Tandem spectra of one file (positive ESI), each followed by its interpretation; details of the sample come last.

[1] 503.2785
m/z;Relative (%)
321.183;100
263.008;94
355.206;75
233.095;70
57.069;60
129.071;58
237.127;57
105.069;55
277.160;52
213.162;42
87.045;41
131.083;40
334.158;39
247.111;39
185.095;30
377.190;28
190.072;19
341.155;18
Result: Ion formula probably C32H39O5+. This ion alone may not settle the call. It comes off at 691 s.

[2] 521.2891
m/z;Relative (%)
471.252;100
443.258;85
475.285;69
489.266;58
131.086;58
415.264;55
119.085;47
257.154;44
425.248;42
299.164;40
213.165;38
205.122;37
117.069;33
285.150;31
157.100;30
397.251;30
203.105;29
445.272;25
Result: Ion formula probably C32H41O6+. (p = 0.78). It comes off at 692 s.
Annotated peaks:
119.085 = C9H11+
131.086 = C10H11+
157.100 = C12H13+
203.105 = C13H15O2+
205.122 = C13H17O2+
299.164 = C19H23O3+
397.251 = C29H33O+
415.264 = C29H35O2+
425.248 = C30H33O2+ loss of C2H8O4
443.258 = C30H35O3+ loss of C2H6O3
445.272 = C30H37O3+ loss of C2H4O3
471.252 = C31H35O4+ loss of CH6O2
475.285 = C31H39O4+ loss of CH2O2

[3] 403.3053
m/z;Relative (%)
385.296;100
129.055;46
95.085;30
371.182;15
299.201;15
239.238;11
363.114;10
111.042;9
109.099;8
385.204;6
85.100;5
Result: Likely formula C22H42O6 ([M+H]+, ion C22H43O6+). It comes off at 693 s.

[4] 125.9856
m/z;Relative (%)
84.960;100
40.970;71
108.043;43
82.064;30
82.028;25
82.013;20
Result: Reads as inorganic or metal-containing ion. This scan alone may not settle the call. (p = 0.78). It comes off at 693 s.

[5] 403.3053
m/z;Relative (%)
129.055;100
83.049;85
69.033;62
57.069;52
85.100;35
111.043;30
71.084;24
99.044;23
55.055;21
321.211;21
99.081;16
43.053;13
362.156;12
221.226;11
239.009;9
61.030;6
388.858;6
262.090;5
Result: Likely formula C22H42O6 ([M+H]+, ion C22H43O6+). (p = 0.71). It comes off at 694 s.
Ranked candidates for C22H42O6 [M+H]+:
Span 40, CCCCCCCCCCCCCCCC(=O)OCC(O)C1OCC(O)C1O, p=26%
bis[2-(2-ethylbutoxy)ethyl] hexanedioate, CCC(CC)COCCOC(=O)CCCCC(=O)OCCOCC(CC)CC, p=7%
CC(C)CCCCCCCCCCCCC(=O)OC(CO)C1OCC(O)C1O, p=3%
something else, p=64%
Annotated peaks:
55.055 = C4H7+
69.033 = C4H5O+
71.084 = C5H11+
83.049 = C5H7O+
99.044 = C5H7O2+
99.081 = C6H11O+
111.043 = C6H7O2+
129.055 = C6H9O3+
221.226 = C16H29+

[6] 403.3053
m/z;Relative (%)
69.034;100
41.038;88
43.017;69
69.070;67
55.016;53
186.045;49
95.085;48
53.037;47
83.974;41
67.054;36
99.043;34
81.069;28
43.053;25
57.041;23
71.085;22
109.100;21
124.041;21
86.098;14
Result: Tentative formulas, best first: C23H39N4O2+, score 0.16. By mass alone: 109.100 C8H13+, 95.085 C7H11+, 81.069 C6H9+, 69.070 C5H9+, 69.034 C4H5O+, 67.054 C5H7+, 43.017 C2H3O+, 41.038 C3H5+. It comes off at 694 s.

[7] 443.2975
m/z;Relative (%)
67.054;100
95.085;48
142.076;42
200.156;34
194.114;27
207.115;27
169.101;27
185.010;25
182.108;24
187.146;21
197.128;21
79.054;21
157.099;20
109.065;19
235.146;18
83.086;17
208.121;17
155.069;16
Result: By mass alone: 169.101 C13H13+, 109.065 C7H9O+, 95.085 C7H11+, 83.086 C6H11+, 79.054 C6H7+, 67.054 C5H7+. It comes off at 695 s.

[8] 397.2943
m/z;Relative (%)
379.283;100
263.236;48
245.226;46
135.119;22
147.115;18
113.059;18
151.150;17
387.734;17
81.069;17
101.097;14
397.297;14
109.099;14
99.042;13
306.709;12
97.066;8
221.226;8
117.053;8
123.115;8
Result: Ion formula probably C23H41O5+. It comes off at 696 s.
Annotated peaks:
81.069 = C6H9+
101.097 = C6H13O+
113.059 = C6H9O2+
221.226 = C16H29+
245.226 = C18H29+
263.236 = C18H31O+
379.283 = C23H39O4+ loss of H2O
397.297 = C23H41O5+ precursor

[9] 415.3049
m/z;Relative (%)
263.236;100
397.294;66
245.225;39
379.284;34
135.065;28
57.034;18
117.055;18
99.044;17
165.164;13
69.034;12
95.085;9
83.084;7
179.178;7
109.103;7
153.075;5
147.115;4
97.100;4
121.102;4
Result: A weak lead: FA 18:2 ester of xylitol, C23H42O6, [M+H]+. (p = 0.57). It comes off at 697 s.
Annotated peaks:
57.034 = C3H5O+
69.034 = C4H5O+
95.085 = C7H11+
97.100 = C7H13+
99.044 = C5H7O2+
117.055 = C5H9O3+
121.102 = C9H13+
135.065 = C5H11O4+
153.075 = C5H13O5+
165.164 = C12H21+
179.178 = C13H23+
263.236 = C18H31O+
379.284 = C23H39O4+ loss of 2 H2O
397.294 = C23H41O5+ loss of H2O

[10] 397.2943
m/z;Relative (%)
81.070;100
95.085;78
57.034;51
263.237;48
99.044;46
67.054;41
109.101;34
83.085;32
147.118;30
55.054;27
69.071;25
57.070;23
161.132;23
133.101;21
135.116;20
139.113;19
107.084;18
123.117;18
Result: Ion formula probably C23H41O5+. It comes off at 697 s.
Annotated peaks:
55.054 = C4H7+
57.034 = C3H5O+
57.070 = C4H9+
67.054 = C5H7+
69.071 = C5H9+
81.070 = C6H9+
83.085 = C6H11+
95.085 = C7H11+
99.044 = C5H7O2+
109.101 = C8H13+
123.117 = C9H15+
133.101 = C10H13+
135.116 = C10H15+
161.132 = C12H17+
263.237 = C18H31O+

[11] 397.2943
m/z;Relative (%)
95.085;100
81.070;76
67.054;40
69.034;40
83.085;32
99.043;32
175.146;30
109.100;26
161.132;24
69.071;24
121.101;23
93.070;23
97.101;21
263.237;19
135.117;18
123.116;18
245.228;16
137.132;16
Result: Ion formula probably C23H41O5+. It comes off at 698 s.
Annotated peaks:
67.054 = C5H7+
69.034 = C4H5O+
81.070 = C6H9+
83.085 = C6H11+
93.070 = C7H9+
95.085 = C7H11+
97.101 = C7H13+
99.043 = C5H7O2+
109.100 = C8H13+
121.101 = C9H13+
123.116 = C9H15+
135.117 = C10H15+
137.132 = C10H17+
161.132 = C12H17+
263.237 = C18H31O+

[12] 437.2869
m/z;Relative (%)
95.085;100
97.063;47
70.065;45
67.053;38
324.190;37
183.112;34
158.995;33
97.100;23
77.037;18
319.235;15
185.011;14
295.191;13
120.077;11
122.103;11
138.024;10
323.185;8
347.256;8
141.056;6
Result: By mass alone: 97.100 C7H13+, 95.085 C7H11+, 70.065 C4H8N+, 67.053 C5H7+. It comes off at 699 s.

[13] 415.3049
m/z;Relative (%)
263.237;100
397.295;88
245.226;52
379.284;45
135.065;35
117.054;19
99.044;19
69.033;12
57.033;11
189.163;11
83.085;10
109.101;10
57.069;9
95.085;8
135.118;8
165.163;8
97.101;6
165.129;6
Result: A weak lead: FA 18:2 ester of xylitol, C23H42O6, [M+H]+. (p = 0.57). It comes off at 700 s.
Annotated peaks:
57.033 = C3H5O+
57.069 = C4H9+
69.033 = C4H5O+
83.085 = C6H11+
95.085 = C7H11+
97.101 = C7H13+
99.044 = C5H7O2+
109.101 = C8H13+
117.054 = C5H9O3+
135.065 = C5H11O4+
165.163 = C12H21+
189.163 = C14H21+
263.237 = C18H31O+
379.284 = C23H39O4+ loss of 2 H2O
397.295 = C23H41O5+ loss of H2O

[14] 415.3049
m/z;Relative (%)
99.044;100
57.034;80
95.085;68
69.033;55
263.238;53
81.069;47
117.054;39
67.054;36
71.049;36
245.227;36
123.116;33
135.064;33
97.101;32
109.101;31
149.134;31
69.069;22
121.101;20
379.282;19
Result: Likely formula C23H42O6 ([M+H]+, ion C23H43O6+). This scan alone may not settle the call. (p = 0.74). It comes off at 700 s.
Annotated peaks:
57.034 = C3H5O+
67.054 = C5H7+
69.033 = C4H5O+
69.069 = C5H9+
71.049 = C4H7O+
81.069 = C6H9+
95.085 = C7H11+
97.101 = C7H13+
99.044 = C5H7O2+
109.101 = C8H13+
117.054 = C5H9O3+
121.101 = C9H13+
123.116 = C9H15+
135.064 = C5H11O4+
379.282 = C23H39O4+ loss of 2 H2O

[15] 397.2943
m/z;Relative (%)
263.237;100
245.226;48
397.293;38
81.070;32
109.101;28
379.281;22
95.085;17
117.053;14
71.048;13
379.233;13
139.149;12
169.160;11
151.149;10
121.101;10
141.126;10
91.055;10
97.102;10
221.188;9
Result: Ion formula probably C23H41O5+. It comes off at 701 s.
Annotated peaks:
71.048 = C4H7O+
81.070 = C6H9+
91.055 = C7H7+
95.085 = C7H11+
109.101 = C8H13+
121.101 = C9H13+
141.126 = C9H17O+
245.226 = C18H29+
263.237 = C18H31O+
397.293 = C23H41O5+ precursor

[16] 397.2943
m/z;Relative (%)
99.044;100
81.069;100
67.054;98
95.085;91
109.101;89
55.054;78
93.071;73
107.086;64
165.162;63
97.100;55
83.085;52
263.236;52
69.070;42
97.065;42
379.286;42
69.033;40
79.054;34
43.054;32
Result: Ion formula probably C23H41O5+. It comes off at 701 s.
Annotated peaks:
43.054 = C3H7+
55.054 = C4H7+
67.054 = C5H7+
69.033 = C4H5O+
69.070 = C5H9+
79.054 = C6H7+
81.069 = C6H9+
83.085 = C6H11+
93.071 = C7H9+
95.085 = C7H11+
97.065 = C6H9O+
99.044 = C5H7O2+
107.086 = C8H11+
109.101 = C8H13+
263.236 = C18H31O+

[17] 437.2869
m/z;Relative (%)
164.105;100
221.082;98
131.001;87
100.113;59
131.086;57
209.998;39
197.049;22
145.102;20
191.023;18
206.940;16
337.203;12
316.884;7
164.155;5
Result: Composition C23H42NaO6+; not identified further. This ion alone may not settle the call. It comes off at 701 s.

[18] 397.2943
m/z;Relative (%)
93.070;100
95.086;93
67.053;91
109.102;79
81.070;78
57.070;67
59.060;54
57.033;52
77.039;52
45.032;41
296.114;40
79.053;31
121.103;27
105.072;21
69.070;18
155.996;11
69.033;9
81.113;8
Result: Likely formula C23H40O5 ([M+H]+, ion C23H41O5+). (p = 0.78). It comes off at 702 s.
Ranked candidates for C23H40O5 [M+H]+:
Radiclonic acid, CCC(C)CC(C)CC(CO)CC(C)C=C(C)C=C(CC(C)C(=O)O)C(=O)O, p=15%
something else, p=85%
Annotated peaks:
57.033 = C3H5O+
57.070 = C4H9+
69.033 = C4H5O+
69.070 = C5H9+
77.039 = C6H5+
79.053 = C6H7+
81.070 = C6H9+
93.070 = C7H9+
95.086 = C7H11+
109.102 = C8H13+

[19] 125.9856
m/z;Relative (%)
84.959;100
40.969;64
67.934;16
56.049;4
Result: Reads as inorganic or metal-containing ion. (p = 0.80). It comes off at 704 s.

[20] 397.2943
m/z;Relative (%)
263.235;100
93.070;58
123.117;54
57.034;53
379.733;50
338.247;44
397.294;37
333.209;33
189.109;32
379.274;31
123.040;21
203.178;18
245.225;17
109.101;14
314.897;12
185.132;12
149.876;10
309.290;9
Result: Ion formula probably C23H41O5+. It comes off at 704 s.

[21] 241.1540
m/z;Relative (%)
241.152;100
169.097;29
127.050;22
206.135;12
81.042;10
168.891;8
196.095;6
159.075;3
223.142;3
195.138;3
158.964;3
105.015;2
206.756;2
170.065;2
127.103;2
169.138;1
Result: By mass alone: 169.097 C8H13N2O2+, 159.075 C6H11N2O3+. It comes off at 705 s.

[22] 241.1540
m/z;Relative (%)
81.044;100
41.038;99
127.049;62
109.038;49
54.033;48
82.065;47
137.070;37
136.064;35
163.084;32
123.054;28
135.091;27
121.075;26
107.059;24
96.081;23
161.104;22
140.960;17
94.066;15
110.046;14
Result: Ion formula probably C12H21N2O3+. (p = 0.68). It comes off at 705 s.
Ranked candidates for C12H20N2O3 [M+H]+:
Neohydroxyaspergillic Acid, CC(C)Cc1ncc(C(O)C(C)C)n(O)c1=O, p=22%
CCn1cc(N)cc1C(=O)OCC(O)C(C)C, p=4%
something else, p=74%
Annotated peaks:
41.038 = C3H5+
54.033 = C3H4N+
81.044 = C4H5N2+
82.065 = C5H8N+
96.081 = C6H10N+
121.075 = C7H9N2+
135.091 = C8H11N2+
136.064 = C7H8N2O+•
137.070 = C7H9N2O+

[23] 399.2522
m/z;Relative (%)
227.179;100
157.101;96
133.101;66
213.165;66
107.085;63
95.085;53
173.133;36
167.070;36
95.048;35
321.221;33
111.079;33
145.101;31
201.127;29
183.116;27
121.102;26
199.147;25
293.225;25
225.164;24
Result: Likely formula C25H34O4 ([M+H]+, ion C25H35O4+). (p = 0.82). It comes off at 708 s.
Ranked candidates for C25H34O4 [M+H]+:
CC(=O)OC1CCC2(C)C(=CCC3C2CCC2(C)C3CC3OC(=O)C=C(C)C32)C1, p=6%
CC(=O)C1=C(C)C2(CCC3C4CC=C5CC(O)CCC5(C)C4CCC32C)OC1=O, p=5%
Anthracimycin BII-2619, CC1=CC(C)C2C(C=CC3C(C)C=CC=CC(C)OC(=O)CC(O)CC(=O)C32)C1, p=4%
something else, p=85%
Annotated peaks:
95.085 = C7H11+
107.085 = C8H11+
111.079 = C7H11O+
121.102 = C9H13+
133.101 = C10H13+
145.101 = C11H13+
157.101 = C12H13+
167.070 = C9H11O3+
173.133 = C13H17+
183.116 = C14H15+
199.147 = C15H19+
201.127 = C14H17O+
227.179 = C17H23+
293.225 = C22H29+
321.221 = C23H29O+ loss of C2H6O3

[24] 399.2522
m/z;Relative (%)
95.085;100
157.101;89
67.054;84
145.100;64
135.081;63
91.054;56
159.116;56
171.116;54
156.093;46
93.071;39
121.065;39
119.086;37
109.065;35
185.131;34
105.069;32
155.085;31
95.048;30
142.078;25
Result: Likely formula C25H34O4 ([M+H]+, ion C25H35O4+). (p = 0.82). It comes off at 708 s.
Annotated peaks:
67.054 = C5H7+
91.054 = C7H7+
93.071 = C7H9+
95.085 = C7H11+
105.069 = C8H9+
109.065 = C7H9O+
119.086 = C9H11+
121.065 = C8H9O+
135.081 = C9H11O+
142.078 = C11H10+•
145.100 = C11H13+
155.085 = C12H11+
156.093 = C12H12+•
157.101 = C12H13+
159.116 = C12H15+
171.116 = C13H15+
185.131 = C14H17+

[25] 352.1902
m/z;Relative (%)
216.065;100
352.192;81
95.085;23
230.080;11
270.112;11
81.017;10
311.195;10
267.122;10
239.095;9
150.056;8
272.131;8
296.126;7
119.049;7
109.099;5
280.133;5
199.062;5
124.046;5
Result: Ion formula probably C22H26NO3+. (p = 0.89). It comes off at 708 s.
Annotated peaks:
95.085 = C7H11+
119.049 = C8H7O+
216.065 = C12H10NO3+
230.080 = C13H12NO3+
270.112 = C16H16NO3+ loss of C6H10
280.133 = C18H18NO2+ loss of C4H8O
296.126 = C18H18NO3+ loss of C4H8
352.192 = C22H26NO3+ precursor

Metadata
Organism or sample type: Aspergillus section Flavi
Acquired on: Agilent Quadrupole Time-of-Flight LC/MS
Extract: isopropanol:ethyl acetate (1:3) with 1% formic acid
Material: agar culture plugs
Medium: Czapek yeast agar (CYA)
Time: 7 days
Project: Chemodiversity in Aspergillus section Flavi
